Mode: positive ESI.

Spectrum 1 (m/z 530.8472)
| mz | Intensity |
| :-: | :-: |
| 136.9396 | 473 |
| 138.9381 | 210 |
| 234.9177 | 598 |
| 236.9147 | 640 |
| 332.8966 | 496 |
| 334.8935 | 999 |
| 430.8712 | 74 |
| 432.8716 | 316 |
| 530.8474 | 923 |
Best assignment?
Reads as inorganic or metal-containing ion. Elutes at 26 s.

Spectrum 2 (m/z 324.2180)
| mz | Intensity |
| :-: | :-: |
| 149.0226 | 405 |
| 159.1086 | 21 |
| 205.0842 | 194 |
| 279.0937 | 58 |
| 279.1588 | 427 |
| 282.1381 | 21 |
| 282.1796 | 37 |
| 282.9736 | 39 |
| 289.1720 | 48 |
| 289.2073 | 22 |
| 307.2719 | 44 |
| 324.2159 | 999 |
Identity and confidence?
Tentative composition C18H30NO4+. This spectrum alone may not be enough to confirm it. Elutes at 7 s.
Chance of each structure for C18H26O4 [M+NH4]+: 0.24 Dipentyl phthalate, CCCCCOC(=O)c1ccccc1C(=O)OCCCCC; 0.76 none of these
Peak assignments: m/z 324.2159 C18H30NO4+ (precursor); m/z 279.1588 C16H23O4+ (C2H7N lost); m/z 149.0226 C8H5O3+

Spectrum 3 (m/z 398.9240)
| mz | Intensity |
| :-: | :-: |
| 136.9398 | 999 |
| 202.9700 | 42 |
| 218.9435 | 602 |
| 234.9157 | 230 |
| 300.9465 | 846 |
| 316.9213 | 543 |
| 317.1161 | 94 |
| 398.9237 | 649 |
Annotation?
Reads as inorganic or metal-containing ion. Elutes at 26 s.

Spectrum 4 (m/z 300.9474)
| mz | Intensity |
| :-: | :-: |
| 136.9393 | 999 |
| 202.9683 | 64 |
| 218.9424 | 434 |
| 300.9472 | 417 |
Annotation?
Reads as inorganic or metal-containing ion. Elutes at 23 s.

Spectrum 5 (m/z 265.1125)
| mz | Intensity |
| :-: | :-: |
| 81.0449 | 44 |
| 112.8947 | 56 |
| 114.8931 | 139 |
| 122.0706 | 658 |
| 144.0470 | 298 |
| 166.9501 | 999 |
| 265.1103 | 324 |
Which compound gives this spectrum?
Composition C12H17N4OS+; not identified further. Elutes at 23 s.

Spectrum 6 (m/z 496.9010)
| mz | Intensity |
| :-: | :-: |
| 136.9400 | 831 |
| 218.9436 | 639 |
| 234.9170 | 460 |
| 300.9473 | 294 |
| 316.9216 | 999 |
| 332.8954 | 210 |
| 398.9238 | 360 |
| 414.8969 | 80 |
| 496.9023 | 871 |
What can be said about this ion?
Reads as inorganic or metal-containing ion. Elutes at 26 s.

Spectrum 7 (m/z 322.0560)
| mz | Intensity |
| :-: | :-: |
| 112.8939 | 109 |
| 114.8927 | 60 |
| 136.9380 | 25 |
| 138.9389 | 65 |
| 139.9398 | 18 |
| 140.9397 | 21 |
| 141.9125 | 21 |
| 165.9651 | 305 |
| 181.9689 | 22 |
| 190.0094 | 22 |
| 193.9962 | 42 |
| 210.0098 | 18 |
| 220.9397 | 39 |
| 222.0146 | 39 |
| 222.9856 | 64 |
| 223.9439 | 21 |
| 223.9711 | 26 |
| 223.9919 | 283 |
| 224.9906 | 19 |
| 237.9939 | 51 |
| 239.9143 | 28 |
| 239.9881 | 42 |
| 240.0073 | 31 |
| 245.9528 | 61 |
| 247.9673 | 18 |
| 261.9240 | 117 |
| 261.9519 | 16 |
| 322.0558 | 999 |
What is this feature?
Reads as inorganic or metal-containing ion. Elutes at 23 s.

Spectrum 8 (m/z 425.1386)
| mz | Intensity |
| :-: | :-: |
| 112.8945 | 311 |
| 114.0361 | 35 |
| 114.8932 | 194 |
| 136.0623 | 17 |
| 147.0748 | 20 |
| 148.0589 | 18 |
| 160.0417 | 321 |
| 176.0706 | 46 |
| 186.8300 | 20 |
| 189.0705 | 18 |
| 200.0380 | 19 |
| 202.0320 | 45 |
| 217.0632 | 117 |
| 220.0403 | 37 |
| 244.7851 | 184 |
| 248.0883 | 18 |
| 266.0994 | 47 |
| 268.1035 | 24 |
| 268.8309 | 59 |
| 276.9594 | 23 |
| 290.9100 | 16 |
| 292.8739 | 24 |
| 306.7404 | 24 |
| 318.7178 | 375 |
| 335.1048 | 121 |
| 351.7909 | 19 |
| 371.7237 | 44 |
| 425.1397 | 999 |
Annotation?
Tentative composition C19H25N2O7S+. Elutes at 22 s.

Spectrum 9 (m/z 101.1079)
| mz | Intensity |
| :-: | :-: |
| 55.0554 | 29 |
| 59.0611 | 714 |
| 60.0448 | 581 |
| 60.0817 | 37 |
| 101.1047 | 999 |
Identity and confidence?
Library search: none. Formula: undetermined. Precursor loses C3H6 to 59.0611. Small ions: 60.0817 C3H10N+, 59.0611 C2H7N2+. Elutes at 16 s.

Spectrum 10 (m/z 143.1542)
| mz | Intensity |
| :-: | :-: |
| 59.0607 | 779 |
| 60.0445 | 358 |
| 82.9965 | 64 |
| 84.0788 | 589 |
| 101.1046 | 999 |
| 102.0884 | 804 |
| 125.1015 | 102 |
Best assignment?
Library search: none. Formula: undetermined. Small ions: 59.0607 C2H7N2+. Elutes at 19 s.

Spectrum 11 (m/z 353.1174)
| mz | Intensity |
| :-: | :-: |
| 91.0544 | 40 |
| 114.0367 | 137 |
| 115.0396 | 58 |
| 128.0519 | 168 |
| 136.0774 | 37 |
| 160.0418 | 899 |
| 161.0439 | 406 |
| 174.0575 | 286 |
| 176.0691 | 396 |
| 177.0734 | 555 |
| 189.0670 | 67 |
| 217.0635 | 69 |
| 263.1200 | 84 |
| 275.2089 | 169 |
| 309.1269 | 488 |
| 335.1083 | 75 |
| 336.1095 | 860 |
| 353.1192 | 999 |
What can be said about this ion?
[M+H]+ of C16H20N2O5S; best candidate, uncertain: Benzylpenicilloic acid, CC1(C)SC(C(NC(=O)Cc2ccccc2)C(=O)O)NC1C(=O)O. This scan alone may not settle the call. Elutes at 21 s.
Chance of each structure for C16H20N2O5S [M+H]+: 0.62 Benzylpenicilloic acid, CC1(C)SC(C(NC(=O)Cc2ccccc2)C(=O)O)NC1C(=O)O; 0.06 CC1(C)C(C(=O)O)N2C(=O)C(NC(=O)Cc3ccccc3)C2[SH]1O; 0.32 none of these
Peak assignments: m/z 353.1192 C16H21N2O5S+ (precursor); m/z 335.1083 C16H19N2O4S+ (H2O lost); m/z 309.1269 C15H21N2O3S+ (CO2 lost); m/z 263.1200 C14H19N2OS+ (C2H2O4 lost); m/z 217.0635 C8H13N2O3S+; m/z 189.0670 C10H9N2O2+; m/z 177.0734 C11H13S+; m/z 174.0575 C7H12NO2S+; m/z 160.0418 C6H10NO2S+; m/z 128.0519 C6H10NS+; m/z 114.0367 C5H8NS+; m/z 91.0544 C7H7+

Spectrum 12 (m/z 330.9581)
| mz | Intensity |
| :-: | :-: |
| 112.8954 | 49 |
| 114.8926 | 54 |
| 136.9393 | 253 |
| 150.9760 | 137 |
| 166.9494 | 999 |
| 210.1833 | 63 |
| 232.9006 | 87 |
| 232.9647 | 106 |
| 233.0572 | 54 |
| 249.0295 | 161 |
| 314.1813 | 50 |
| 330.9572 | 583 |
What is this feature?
Reads as inorganic or metal-containing ion. Elutes at 24 s.

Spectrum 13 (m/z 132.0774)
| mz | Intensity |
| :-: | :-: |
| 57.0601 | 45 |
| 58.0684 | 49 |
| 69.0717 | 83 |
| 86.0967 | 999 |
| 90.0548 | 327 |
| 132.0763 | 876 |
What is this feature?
Composition C4H10N3O2+; not identified further. Elutes at 22 s.

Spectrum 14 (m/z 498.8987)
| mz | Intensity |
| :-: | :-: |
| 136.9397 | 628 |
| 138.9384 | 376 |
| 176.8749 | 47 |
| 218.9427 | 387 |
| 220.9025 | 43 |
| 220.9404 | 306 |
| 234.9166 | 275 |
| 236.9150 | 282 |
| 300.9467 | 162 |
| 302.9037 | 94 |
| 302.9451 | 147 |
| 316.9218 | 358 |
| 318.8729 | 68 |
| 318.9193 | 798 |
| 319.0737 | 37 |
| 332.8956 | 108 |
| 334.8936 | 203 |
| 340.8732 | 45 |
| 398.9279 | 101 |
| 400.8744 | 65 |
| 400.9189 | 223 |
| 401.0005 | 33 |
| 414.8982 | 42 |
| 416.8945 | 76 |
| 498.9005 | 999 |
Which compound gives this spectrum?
Reads as inorganic or metal-containing ion. Elutes at 26 s.

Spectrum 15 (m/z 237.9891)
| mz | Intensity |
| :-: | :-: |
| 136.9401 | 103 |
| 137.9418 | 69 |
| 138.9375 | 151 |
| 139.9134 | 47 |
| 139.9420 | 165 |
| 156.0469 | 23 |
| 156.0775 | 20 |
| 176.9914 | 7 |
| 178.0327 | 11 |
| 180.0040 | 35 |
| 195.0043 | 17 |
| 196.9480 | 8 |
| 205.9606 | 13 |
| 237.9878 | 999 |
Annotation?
Reads as inorganic or metal-containing ion. Elutes at 23 s.

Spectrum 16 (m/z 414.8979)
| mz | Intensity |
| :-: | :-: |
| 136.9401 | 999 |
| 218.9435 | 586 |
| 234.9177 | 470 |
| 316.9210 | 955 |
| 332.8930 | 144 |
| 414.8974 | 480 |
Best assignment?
Reads as inorganic or metal-containing ion. Elutes at 26 s.

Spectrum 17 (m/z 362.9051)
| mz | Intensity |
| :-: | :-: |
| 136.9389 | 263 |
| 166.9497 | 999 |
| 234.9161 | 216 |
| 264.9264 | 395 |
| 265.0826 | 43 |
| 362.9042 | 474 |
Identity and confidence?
Reads as inorganic or metal-containing ion. Elutes at 26 s.

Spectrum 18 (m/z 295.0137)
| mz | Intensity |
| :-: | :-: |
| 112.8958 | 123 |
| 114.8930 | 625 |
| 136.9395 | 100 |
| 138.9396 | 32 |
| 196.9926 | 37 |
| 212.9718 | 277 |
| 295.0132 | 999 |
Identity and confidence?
Reads as inorganic or metal-containing ion. Elutes at 25 s.

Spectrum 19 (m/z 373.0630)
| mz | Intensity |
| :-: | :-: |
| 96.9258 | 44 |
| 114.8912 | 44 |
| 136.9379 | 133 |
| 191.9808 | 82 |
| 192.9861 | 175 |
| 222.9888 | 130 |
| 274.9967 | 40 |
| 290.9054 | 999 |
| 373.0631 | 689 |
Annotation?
Reads as inorganic or metal-containing ion. Elutes at 24 s.

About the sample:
Run type: pooled QC
Method: positive mode QTOF
Data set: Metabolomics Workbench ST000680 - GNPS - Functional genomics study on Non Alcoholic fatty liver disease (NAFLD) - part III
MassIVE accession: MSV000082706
